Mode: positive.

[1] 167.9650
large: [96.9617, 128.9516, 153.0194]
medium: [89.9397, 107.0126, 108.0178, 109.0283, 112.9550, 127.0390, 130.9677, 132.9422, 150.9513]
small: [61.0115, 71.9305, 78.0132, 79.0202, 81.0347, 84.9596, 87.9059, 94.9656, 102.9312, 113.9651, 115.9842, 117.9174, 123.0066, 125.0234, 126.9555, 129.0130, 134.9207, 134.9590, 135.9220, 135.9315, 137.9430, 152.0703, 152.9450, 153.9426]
Likely inorganic or metal-containing ion. Estimated probability 0.80. RT = 1.0 min

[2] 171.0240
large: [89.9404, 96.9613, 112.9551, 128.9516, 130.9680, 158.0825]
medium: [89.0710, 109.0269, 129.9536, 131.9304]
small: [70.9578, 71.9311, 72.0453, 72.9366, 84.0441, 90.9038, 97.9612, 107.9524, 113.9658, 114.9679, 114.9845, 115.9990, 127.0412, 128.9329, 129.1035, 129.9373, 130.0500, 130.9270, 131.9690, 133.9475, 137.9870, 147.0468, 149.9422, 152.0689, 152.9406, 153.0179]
Likely inorganic or metal-containing ion. Estimated probability 0.80. RT = 1.2 min

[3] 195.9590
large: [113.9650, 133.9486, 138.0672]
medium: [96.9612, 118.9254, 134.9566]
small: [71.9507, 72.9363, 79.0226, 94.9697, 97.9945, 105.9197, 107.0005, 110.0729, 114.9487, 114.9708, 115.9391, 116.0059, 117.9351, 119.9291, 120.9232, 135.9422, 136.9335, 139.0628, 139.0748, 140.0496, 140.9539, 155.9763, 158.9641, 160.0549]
Likely inorganic or metal-containing ion. Estimated probability 0.80. RT = 1.6 min

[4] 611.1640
large: [127.0397 [C6H7O3+], 139.0396 [C7H7O3+], 179.0338 [C9H7O4+], 263.0558 [C13H11O6+], 275.0558 [C14H11O6+], 287.0557 [C15H11O6+], 305.0661 [C15H13O7+], 307.0819 [C15H15O7+], 317.0668 [C16H13O7+], 425.0859, 443.0981 [C22H19O10+]]
medium: [151.0402 [C8H7O3+], 155.0353 [C7H7O4+], 181.0506 [C9H9O4+], 288.0572, 289.0691 [C15H13O6+], 299.0548 [C16H11O6+], 306.0696, 308.0832, 426.0907, 444.1013]
small: [128.0420, 140.0442, 163.0379 [C9H7O3+], 169.0503 [C8H9O4+], 264.0562, 276.0588, 277.0685 [C14H13O6+], 301.0646, 303.0501 [C15H11O7+], 318.0701, 319.0745, 407.0809 [C15H19O13+], 437.0874, 445.1019, 467.0933 [C24H19O10+]]
Ion formula probably C27H31O16+. A better scan would help confirm this. Estimated probability 0.87. RT = 1.7 min

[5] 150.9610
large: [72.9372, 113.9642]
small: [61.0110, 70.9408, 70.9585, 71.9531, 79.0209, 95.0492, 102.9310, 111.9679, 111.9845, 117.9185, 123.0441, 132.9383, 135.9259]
Likely inorganic or metal-containing ion. Estimated probability 0.80. RT = 1.7 min

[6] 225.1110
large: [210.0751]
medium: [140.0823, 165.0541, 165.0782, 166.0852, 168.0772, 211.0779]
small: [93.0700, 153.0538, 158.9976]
Ion formula probably C12H17O4+. A better scan would help confirm this. RT = 3.1 min

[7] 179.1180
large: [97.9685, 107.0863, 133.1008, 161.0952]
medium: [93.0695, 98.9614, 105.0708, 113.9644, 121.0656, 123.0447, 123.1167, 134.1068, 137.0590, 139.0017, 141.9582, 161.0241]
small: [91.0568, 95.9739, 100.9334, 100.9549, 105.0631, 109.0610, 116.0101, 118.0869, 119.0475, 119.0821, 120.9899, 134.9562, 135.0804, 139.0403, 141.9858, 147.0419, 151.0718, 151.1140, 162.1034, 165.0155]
Composition C10H15N2O+; not identified further. RT = 3.3 min

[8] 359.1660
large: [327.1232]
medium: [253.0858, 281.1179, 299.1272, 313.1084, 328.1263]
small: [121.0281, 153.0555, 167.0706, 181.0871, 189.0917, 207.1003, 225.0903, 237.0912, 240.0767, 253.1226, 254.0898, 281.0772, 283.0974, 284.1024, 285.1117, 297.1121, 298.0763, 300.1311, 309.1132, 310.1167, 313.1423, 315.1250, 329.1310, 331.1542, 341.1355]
Likely metal adduct ion. Estimated probability 0.54. RT = 3.9 min

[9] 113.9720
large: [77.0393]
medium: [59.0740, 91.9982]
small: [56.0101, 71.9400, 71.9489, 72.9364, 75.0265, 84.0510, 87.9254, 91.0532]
Likely inorganic or metal-containing ion. A better scan would help confirm this. Estimated probability 0.78. RT = 4.2 min

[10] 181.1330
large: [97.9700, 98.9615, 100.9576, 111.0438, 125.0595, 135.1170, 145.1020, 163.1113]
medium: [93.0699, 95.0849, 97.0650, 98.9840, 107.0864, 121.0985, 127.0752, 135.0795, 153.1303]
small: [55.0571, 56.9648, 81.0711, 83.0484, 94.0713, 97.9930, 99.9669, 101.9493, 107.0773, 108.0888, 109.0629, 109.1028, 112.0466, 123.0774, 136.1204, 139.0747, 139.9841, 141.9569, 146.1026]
Ion formula probably C10H17N2O+. Another ion of the same compound would help confirm this. Some main peaks are unassigned, so the spectrum may be mixed. RT = 5.3 min

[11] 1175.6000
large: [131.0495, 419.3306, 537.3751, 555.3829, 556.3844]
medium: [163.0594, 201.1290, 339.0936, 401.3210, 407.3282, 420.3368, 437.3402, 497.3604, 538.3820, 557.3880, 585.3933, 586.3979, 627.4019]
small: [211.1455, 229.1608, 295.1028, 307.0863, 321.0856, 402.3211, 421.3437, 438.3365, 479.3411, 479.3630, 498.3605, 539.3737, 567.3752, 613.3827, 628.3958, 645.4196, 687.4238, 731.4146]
Ion C61H91O22+, likely [M+H]+ of C61H90O22; structure open. Some main peaks are unassigned, so the spectrum may be mixed. RT = 6.1 min

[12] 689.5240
large: [689.5176 [precursor]]
medium: [184.0729 [C5H15NO4P+]]
small: [89.0608, 185.0799 [C9H13O4+], 357.1436, 358.1452, 527.3566, 569.1097, 609.3511, 656.4094, 671.4133, 673.4504]
Ion C37H74N2O7P+, likely [M+H]+ of C37H73N2O7P; structure open. Estimated probability 0.71. RT = 7.8 min

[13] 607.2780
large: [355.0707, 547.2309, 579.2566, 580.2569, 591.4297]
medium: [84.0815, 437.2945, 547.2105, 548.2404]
Likely siloxane background ion. A better scan would help confirm this. Estimated probability 0.93. RT = 9.0 min

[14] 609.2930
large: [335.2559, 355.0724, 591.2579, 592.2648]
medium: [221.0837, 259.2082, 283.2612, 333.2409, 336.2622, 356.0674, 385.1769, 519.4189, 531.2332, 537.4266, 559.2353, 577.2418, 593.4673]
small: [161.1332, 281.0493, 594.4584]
Likely siloxane background ion. A better scan would help confirm this. Estimated probability 0.89. RT = 9.5 min

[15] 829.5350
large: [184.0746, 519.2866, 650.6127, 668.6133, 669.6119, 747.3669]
Likely siloxane background ion. A better scan would help confirm this. Estimated probability 0.93. RT = 9.7 min

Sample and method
Organism: Camellia sinensis
Study design: Interlaboratory comparison of untargeted mass spectrometry data on green tea samples. Tea samples were each analysed in triplicate to assess sources of variability between labs and instruments.
This injection: material: green tea
Dataset: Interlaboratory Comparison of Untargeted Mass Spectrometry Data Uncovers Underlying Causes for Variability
